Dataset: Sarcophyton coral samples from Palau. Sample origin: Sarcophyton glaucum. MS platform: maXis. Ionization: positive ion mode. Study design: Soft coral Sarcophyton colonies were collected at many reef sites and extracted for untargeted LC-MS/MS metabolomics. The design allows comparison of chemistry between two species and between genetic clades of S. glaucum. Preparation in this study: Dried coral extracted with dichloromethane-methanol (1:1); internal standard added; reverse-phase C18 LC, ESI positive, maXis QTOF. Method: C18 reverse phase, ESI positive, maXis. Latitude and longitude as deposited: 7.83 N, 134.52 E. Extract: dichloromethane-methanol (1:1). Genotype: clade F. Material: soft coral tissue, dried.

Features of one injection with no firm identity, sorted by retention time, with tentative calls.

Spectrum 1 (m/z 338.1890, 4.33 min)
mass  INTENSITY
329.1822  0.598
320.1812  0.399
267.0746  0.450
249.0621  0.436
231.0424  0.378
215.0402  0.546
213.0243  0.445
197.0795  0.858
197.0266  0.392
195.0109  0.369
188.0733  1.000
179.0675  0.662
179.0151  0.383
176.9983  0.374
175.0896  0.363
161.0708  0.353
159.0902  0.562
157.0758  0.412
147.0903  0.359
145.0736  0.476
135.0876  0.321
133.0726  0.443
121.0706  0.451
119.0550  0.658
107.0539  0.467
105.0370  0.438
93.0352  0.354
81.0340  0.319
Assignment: By mass alone: 81.0340 C5H5O+.

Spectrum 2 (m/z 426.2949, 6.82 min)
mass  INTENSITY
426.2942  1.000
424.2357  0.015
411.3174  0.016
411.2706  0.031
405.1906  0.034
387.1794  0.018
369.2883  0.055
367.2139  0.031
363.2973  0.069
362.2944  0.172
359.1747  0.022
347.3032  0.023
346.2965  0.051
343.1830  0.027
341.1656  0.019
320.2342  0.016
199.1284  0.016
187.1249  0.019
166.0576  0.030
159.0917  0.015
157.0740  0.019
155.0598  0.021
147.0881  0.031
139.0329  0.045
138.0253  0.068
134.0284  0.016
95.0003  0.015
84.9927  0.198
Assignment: Unassigned.

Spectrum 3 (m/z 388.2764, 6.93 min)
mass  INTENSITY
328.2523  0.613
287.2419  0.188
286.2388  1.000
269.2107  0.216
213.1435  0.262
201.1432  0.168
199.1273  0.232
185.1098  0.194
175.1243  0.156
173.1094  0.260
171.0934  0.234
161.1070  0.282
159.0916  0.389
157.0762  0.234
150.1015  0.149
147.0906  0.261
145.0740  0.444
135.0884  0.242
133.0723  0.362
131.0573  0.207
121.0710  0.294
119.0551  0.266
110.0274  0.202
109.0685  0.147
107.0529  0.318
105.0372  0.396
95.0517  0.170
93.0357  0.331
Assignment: By mass alone: 161.1070 C10H13N2+, 157.0762 C10H9N2+.

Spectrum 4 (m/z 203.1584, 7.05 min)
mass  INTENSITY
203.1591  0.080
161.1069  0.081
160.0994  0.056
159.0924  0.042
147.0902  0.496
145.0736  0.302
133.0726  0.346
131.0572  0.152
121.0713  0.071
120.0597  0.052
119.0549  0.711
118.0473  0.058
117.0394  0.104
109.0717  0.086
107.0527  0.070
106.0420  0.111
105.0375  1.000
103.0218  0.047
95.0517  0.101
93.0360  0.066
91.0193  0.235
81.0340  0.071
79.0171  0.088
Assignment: Unassigned.

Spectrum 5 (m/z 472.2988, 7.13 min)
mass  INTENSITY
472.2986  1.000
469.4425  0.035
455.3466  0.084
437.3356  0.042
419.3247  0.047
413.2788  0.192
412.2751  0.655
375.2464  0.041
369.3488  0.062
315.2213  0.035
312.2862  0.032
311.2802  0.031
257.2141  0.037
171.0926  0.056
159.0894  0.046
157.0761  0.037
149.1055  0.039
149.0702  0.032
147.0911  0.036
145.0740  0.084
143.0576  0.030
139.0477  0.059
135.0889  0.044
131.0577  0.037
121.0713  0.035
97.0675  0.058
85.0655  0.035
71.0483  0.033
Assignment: By mass alone: 157.0761 C10H9N2+.

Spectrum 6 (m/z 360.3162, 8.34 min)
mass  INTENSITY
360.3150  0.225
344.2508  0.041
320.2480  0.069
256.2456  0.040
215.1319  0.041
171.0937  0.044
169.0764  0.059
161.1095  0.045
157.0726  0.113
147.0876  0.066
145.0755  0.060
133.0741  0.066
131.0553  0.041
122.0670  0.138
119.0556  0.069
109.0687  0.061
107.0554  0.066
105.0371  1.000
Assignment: By mass alone: 145.0755 C9H9N2+.
